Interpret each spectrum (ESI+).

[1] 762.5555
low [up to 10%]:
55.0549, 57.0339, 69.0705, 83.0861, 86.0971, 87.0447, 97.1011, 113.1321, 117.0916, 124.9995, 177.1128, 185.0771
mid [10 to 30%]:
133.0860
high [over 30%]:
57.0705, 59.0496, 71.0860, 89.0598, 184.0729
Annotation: By mass alone: 133.0860 C6H13O3+, 117.0916 C6H13O2+, 89.0598 C4H9O2+, 87.0447 C4H7O2+, 86.0971 C5H12N+, 71.0860 C5H11+, 59.0496 C3H7O+, 57.0705 C4H9+. Possible markers: 89.0598 (polyethylene glycol unit). Formula: undetermined. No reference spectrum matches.

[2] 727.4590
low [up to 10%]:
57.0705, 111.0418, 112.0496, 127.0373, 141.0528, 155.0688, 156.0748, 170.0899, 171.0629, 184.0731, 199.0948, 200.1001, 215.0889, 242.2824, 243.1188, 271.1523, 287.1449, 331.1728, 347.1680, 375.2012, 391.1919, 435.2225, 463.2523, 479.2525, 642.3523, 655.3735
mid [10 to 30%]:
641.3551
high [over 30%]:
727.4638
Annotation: Ion formula probably C37H68NaO12+. Confidence 0.58.
Assigned peaks: 57.0705 C4H9+; 111.0418 C4H8NaO2+; 127.0373 C4H8NaO3+; 141.0528 C5H10NaO3+; 155.0688 C6H12NaO3+; 171.0629 C6H12NaO4+; 184.0731 C9H12O4+•; 199.0948 C8H16NaO4+; 215.0889 C8H16NaO5+; 271.1523 C12H24NaO5+; 331.1728 C14H28NaO7+; 347.1680 C14H28NaO8+; 375.2012 C18H31O8+; 391.1919 C25H27O4+; 727.4638 C37H68NaO12+ (precursor)
Possible structures for C37H68O12 [M+Na]+ (probability): CCCCCCCCCc1ccc(OCCOCCOCCOCCOCCOCCOCCOCCOCCOCCOCCO)cc1: 0.38; not listed: 0.62

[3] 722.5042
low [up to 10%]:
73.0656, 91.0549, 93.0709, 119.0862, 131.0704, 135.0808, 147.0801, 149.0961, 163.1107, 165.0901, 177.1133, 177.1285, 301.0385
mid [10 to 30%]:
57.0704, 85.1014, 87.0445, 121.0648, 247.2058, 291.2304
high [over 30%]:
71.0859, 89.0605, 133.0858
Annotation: Tentatively CCCCCCCCCc1ccc(OCCOCCOCCOCCOCCOCCOCCOCCOCCOCCOCCO)cc1 or a related isomer (C37H68O12, [M+NH4]+). Confidence 0.53.
Assigned peaks: 57.0704 C4H9+; 71.0859 C5H11+; 85.1014 C6H13+; 87.0445 C4H7O2+; 89.0605 C4H9O2+; 91.0549 C7H7+; 121.0648 C8H9O+; 133.0858 C6H13O3+; 135.0808 C9H11O+; 147.0801 C10H11O+; 149.0961 C10H13O+; 247.2058 C17H27O+
Possible structures for C37H68O12 [M+NH4]+ (probability): CCCCCCCCCc1ccc(OCCOCCOCCOCCOCCOCCOCCOCCOCCOCCOCCO)cc1: 0.37; CCCCCCC(C)(C)c1ccc(OCCOCCOCCOCCOCCOCCOCCOCCOCCOCCOCCO)cc1: 0.11; CCC(C)CCC(CC)c1ccc(OCCOCCOCCOCCOCCOCCOCCOCCOCCOCCOCCO)cc1: 0.06; not listed: 0.46

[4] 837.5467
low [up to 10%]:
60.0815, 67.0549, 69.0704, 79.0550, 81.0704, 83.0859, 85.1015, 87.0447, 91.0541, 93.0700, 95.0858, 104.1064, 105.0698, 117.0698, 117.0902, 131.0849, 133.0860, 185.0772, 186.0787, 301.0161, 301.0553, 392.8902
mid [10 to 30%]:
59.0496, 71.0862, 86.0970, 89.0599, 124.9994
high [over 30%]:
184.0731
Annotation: By mass alone: 104.1064 C5H14NO+, 91.0541 C7H7+, 89.0599 C4H9O2+, 87.0447 C4H7O2+, 86.0970 C5H12N+, 85.1015 C6H13+, 79.0550 C6H7+, 71.0862 C5H11+, 59.0496 C3H7O+. Possible markers: 89.0599 (polyethylene glycol unit). Formula: undetermined. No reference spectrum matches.

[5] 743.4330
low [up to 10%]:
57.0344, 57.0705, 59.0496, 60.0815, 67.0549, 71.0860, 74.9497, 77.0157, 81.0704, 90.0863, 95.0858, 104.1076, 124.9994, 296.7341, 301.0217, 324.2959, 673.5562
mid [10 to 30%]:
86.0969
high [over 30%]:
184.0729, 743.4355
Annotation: By mass alone: 104.1076 C5H14NO+, 86.0969 C5H12N+, 71.0860 C5H11+, 59.0496 C3H7O+, 57.0705 C4H9+. Formula: undetermined. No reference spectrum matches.

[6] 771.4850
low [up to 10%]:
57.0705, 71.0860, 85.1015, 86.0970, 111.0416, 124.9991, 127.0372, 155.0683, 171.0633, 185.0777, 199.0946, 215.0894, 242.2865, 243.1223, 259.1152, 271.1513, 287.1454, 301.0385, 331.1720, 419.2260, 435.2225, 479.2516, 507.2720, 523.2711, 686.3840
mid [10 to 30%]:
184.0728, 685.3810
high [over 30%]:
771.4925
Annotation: By mass alone: 86.0970 C5H12N+, 85.1015 C6H13+, 71.0860 C5H11+, 57.0705 C4H9+. Formula: undetermined. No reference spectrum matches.

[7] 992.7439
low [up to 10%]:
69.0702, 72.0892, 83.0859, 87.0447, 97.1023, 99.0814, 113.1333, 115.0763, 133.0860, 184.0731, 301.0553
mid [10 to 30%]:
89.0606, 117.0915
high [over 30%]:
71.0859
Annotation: By mass alone: 117.0915 C6H13O2+, 89.0606 C4H9O2+, 71.0859 C5H11+. Formula: undetermined. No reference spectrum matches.

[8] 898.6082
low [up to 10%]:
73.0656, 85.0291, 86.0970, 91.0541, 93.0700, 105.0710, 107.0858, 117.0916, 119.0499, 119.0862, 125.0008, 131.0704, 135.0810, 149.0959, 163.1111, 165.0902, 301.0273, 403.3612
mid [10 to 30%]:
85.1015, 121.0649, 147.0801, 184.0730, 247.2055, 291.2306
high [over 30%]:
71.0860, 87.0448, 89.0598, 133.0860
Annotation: Tentatively CCCCCCCCCc1ccc(OCCOCCOCCOCCOCCOCCOCCOCCOCCOCCOCCOCCOCCOCCOCCO)cc1 or a related isomer (C45H84O16, [M+NH4]+). Confidence 0.51.
Assigned peaks: 71.0860 C5H11+; 73.0656 C4H9O+; 85.0291 C4H5O2+; 85.1015 C6H13+; 87.0448 C4H7O2+; 89.0598 C4H9O2+; 91.0541 C7H7+; 93.0700 C7H9+; 119.0499 C8H7O+; 119.0862 C9H11+; 121.0649 C8H9O+; 131.0704 C6H11O3+; 133.0860 C6H13O3+; 135.0810 C9H11O+; 147.0801 C10H11O+; 149.0959 C10H13O+; 163.1111 C11H15O+; 165.0902 C10H13O2+; 184.0730 C9H12O4+•; 247.2055 C17H27O+
Possible structures for C45H84O16 [M+NH4]+ (probability): CCCCCCCCCc1ccc(OCCOCCOCCOCCOCCOCCOCCOCCOCCOCCOCCOCCOCCOCCOCCO)cc1: 0.39; CCC(C)CCC(CC)c1ccc(OCCOCCOCCOCCOCCOCCOCCOCCOCCOCCOCCOCCOCCOCCOCCO)cc1: 0.04; not listed: 0.57

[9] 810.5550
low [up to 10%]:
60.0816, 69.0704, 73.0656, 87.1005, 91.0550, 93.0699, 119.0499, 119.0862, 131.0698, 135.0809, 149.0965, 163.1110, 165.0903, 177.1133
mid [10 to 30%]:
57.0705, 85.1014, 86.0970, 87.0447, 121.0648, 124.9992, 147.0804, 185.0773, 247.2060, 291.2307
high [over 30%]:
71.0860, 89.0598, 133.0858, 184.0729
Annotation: By mass alone: 149.0965 C10H13O+, 135.0809 C9H11O+, 121.0648 C8H9O+, 91.0550 C7H7+, 89.0598 C4H9O2+, 87.0447 C4H7O2+, 86.0970 C5H12N+, 85.1014 C6H13+, 71.0860 C5H11+, 57.0705 C4H9+. Possible markers: 89.0598 (polyethylene glycol unit). Formula: undetermined. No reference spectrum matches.

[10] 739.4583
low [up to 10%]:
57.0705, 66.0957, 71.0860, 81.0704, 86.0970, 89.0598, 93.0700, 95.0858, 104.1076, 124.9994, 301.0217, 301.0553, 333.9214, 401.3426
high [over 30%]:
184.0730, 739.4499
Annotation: By mass alone: 104.1076 C5H14NO+, 95.0858 C7H11+, 93.0700 C7H9+, 89.0598 C4H9O2+, 86.0970 C5H12N+, 81.0704 C6H9+, 71.0860 C5H11+, 57.0705 C4H9+. Formula: undetermined. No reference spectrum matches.

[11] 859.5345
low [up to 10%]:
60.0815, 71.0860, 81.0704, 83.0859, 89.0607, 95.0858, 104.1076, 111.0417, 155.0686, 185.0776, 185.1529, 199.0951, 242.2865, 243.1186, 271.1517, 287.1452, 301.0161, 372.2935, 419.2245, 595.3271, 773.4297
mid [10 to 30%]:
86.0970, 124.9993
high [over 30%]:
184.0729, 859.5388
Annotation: By mass alone: 104.1076 C5H14NO+, 86.0970 C5H12N+, 71.0860 C5H11+. Formula: undetermined. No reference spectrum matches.

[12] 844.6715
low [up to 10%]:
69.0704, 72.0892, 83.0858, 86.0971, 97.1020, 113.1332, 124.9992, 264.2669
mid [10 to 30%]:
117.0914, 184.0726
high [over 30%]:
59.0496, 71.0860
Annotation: By mass alone: 117.0914 C6H13O2+, 86.0971 C5H12N+, 71.0860 C5H11+, 59.0496 C3H7O+. Formula: undetermined. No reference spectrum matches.

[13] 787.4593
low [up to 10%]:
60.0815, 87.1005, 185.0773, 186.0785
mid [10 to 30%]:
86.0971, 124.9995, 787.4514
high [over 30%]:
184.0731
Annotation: By mass alone: 86.0971 C5H12N+, 60.0815 C3H10N+. Formula: undetermined. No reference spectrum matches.

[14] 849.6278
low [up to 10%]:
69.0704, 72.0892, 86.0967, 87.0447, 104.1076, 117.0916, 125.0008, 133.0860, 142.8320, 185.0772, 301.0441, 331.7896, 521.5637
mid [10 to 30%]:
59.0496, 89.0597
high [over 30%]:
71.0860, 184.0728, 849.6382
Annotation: By mass alone: 133.0860 C6H13O3+, 117.0916 C6H13O2+, 104.1076 C5H14NO+, 89.0597 C4H9O2+, 87.0447 C4H7O2+, 86.0967 C5H12N+, 71.0860 C5H11+, 69.0704 C5H9+, 59.0496 C3H7O+. Possible markers: 89.0597 (polyethylene glycol unit). Formula: undetermined. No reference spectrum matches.

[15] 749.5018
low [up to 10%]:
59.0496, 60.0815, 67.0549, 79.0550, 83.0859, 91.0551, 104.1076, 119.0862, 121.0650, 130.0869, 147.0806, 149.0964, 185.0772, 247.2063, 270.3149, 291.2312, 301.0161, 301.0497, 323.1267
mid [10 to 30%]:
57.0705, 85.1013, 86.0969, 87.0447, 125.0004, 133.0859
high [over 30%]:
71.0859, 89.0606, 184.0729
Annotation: By mass alone: 133.0859 C6H13O3+, 121.0650 C8H9O+, 89.0606 C4H9O2+, 87.0447 C4H7O2+, 86.0969 C5H12N+, 85.1013 C6H13+, 71.0859 C5H11+, 57.0705 C4H9+. Possible markers: 133.0859 (polyethylene glycol unit), 89.0606 (polyethylene glycol unit). Formula: undetermined. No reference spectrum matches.

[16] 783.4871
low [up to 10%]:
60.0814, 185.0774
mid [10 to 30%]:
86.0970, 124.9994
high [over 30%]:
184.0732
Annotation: By mass alone: 86.0970 C5H12N+, 60.0814 C3H10N+. Formula: undetermined. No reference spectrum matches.

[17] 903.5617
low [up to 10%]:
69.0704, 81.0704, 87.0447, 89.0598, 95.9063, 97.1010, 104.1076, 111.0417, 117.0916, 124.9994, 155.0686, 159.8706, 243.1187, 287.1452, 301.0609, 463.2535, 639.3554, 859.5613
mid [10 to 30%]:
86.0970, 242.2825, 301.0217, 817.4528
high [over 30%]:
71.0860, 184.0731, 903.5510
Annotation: By mass alone: 117.0916 C6H13O2+, 104.1076 C5H14NO+, 97.1010 C7H13+, 89.0598 C4H9O2+, 87.0447 C4H7O2+, 86.0970 C5H12N+, 81.0704 C6H9+, 71.0860 C5H11+, 69.0704 C5H9+. Formula: undetermined. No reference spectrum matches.

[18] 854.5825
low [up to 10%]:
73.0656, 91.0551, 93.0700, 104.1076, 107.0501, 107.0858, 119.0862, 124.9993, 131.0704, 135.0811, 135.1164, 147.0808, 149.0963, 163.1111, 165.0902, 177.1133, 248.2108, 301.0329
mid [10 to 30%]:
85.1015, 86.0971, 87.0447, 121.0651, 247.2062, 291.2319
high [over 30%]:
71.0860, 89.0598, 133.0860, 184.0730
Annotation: By mass alone: 149.0963 C10H13O+, 135.0811 C9H11O+, 133.0860 C6H13O3+, 121.0651 C8H9O+, 89.0598 C4H9O2+, 87.0447 C4H7O2+, 86.0971 C5H12N+, 85.1015 C6H13+, 71.0860 C5H11+. Possible markers: 133.0860 (polyethylene glycol unit), 89.0598 (polyethylene glycol unit). Formula: undetermined. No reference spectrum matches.

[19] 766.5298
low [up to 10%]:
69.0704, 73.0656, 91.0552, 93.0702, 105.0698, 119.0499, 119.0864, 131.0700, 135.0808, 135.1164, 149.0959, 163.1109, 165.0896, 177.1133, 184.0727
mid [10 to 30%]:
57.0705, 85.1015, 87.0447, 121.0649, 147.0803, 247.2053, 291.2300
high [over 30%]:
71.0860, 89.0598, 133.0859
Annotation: Tentatively CCCCCCCCCc1ccc(OCCOCCOCCOCCOCCOCCOCCOCCOCCOCCOCCOCCO)cc1 or a related isomer (C39H72O13, [M+NH4]+). Confidence 0.52.
Assigned peaks: 57.0705 C4H9+; 71.0860 C5H11+; 85.1015 C6H13+; 87.0447 C4H7O2+; 89.0598 C4H9O2+; 91.0552 C7H7+; 121.0649 C8H9O+; 131.0700 C6H11O3+; 133.0859 C6H13O3+; 135.0808 C9H11O+; 147.0803 C10H11O+; 149.0959 C10H13O+; 247.2053 C17H27O+
Possible structures for C39H72O13 [M+NH4]+ (probability): CCCCCCCCCc1ccc(OCCOCCOCCOCCOCCOCCOCCOCCOCCOCCOCCOCCO)cc1: 0.33; CCCCCCC(C)(C)c1ccc(OCCOCCOCCOCCOCCOCCOCCOCCOCCOCCOCCOCCO)cc1: 0.04; not listed: 0.63

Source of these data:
Source given for the study: Rattus norvegicus
Acquired on: Thermo Q Exactive HF-X Orbitrap
Method: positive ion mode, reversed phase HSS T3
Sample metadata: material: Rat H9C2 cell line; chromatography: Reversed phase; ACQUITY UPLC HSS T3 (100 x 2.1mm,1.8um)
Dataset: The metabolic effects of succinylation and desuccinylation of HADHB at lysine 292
